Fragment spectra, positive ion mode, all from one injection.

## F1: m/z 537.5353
(281.2958,11) "C18H37N2+"
(282.2797,100) "C18H36NO+"
(283.2834,15)
(299.3064,16) "C18H39N2O+"
Interpretation: [M+H]+ of C34H68N2O2; a weak lead is N-[2-(hexadecanoylamino)ethyl]hexadecanamide, CCCCCCCCCCCCCCCC(=O)NCCNC(=O)CCCCCCCCCCCCCCC or something close to it. Likely class: Fatty Acyls. Retention time: 616 s.
Structure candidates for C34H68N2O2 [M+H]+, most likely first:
N-[2-(hexadecanoylamino)ethyl]hexadecanamide, CCCCCCCCCCCCCCCC(=O)NCCNC(=O)CCCCCCCCCCCCCCC (68%)
something else (32%)

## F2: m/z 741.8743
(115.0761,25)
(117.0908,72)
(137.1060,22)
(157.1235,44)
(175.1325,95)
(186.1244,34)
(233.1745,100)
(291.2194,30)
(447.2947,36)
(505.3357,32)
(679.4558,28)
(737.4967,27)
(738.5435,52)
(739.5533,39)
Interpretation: By mass alone: 117.0908 C6H13O2+. Retention time: 619 s.

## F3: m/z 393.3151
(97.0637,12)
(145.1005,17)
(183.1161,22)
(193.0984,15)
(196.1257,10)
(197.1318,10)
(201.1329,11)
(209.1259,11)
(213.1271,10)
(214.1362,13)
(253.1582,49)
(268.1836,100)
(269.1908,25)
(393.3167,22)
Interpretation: Best ion formula, uncertain: C28H41O+. Retention time: 620 s.

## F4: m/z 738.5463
(97.0654,16) "C6H9O+"
(115.0763,23)
(117.0904,58) "C6H13O2+"
(157.1227,28) "C9H17O2+"
(175.1313,60)
(233.1765,100) "C15H23NO+•"
(255.1570,21) "C12H24NaO4+"
(306.2767,17) "C18H37NNaO+"
(389.2544,25) "C20H37O7+"
(447.2913,30) "C21H44NaO8+"
(505.3385,23) "C26H49O9+"
(563.3811,20)
(621.4218,20)
(679.4706,17)
Interpretation: Probably HexCer 34:1;O3, C40H77NO9, as [M+Na]+. This ion alone may not settle the call. Retention time: 620 s.

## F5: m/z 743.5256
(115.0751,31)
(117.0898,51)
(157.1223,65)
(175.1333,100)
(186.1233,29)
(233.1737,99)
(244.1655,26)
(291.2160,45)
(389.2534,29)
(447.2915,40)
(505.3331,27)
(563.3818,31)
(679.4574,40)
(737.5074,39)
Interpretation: By mass alone: 157.1223 C9H17O2+, 115.0751 C6H11O2+. Retention time: 623 s.

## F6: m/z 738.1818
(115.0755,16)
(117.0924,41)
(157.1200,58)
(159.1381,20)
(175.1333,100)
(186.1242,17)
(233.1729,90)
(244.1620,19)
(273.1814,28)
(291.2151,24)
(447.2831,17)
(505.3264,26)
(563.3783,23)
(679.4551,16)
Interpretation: By mass alone: 159.1381 C9H19O2+, 115.0755 C6H11O2+. Retention time: 633 s.

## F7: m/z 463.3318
(239.0809,30) "C14H11N2O2+"
(251.0818,100) "C15H11N2O2+"
(252.0869,32)
(262.1272,4)
(334.1870,6)
(350.1993,11) "C22H26N2O2+•"
(351.1588,5)
(351.2076,17) "C22H27N2O2+ (loss of C8H16)"
(352.2116,7)
(363.2080,10) "C23H27N2O2+ (loss of C7H16)"
Interpretation: Likely formula C30H42N2O2 ([M+H]+, ion C30H43N2O2+). Likely class: Anthracenes. This scan alone may not settle the call. Retention time: 640 s.
Structure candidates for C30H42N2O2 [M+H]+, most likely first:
1,4-bis(2-ethylhexylamino)anthracene-9,10-dione, CCCCC(CC)CNc1ccc(NCC(CC)CCCC)c2c1C(=O)c1ccccc1C2=O (15%)
1,4-bis(octylamino)anthracene-9,10-dione, CCCCCCCCNc1ccc(NCCCCCCCC)c2c1C(=O)c1ccccc1C2=O (12%)
something else (73%)

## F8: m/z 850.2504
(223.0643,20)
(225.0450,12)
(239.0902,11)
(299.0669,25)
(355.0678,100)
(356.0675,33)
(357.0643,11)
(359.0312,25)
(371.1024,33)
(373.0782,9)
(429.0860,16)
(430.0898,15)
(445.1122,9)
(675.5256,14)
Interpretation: Likely siloxane background ion. Retention time: 644 s.

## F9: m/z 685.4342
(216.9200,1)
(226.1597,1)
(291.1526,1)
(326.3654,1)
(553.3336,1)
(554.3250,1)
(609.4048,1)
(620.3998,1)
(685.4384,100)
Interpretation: Best ion formula, uncertain: C42H63NaO4P+. This ion alone may not settle the call. Retention time: 702 s.

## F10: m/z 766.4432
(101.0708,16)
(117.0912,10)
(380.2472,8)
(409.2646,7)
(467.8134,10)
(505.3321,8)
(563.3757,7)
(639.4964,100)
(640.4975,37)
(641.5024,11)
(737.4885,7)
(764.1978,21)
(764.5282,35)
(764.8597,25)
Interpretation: By mass alone: 117.0912 C6H13O2+, 101.0708 C4H9N2O+. Retention time: 703 s.

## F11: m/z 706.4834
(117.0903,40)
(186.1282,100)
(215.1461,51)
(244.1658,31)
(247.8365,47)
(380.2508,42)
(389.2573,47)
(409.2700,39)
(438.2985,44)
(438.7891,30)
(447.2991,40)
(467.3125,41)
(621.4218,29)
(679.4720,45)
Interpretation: Mass differences fit HCN to 679.4720. Retention time: 774 s.

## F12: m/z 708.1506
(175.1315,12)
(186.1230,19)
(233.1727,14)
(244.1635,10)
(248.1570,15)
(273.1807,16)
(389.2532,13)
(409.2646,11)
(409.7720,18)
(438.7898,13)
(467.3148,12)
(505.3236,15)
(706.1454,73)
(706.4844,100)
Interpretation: Unassigned. Retention time: 782 s.

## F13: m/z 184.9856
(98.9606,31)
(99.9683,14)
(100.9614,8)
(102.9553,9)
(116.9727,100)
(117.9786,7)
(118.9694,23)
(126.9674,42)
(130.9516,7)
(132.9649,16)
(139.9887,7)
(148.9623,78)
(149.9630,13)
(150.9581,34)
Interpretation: Likely inorganic or metal-containing ion. Retention time: 821 s.

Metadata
Sample origin: Mus musculus
Mass spectrometer: maXis
Preparation in this study: Fecal extracts analysed by LC-MS/MS on a maXis qTOF instrument; solvent blanks were run between samples.
Sample metadata: time: 24 hours; material: feces; method: maXis qTOF, LC-MS/MS; treatment: antibiotics (ampicillin, vancomycin, neomycin, metronidazole) and bile acid gavage
Data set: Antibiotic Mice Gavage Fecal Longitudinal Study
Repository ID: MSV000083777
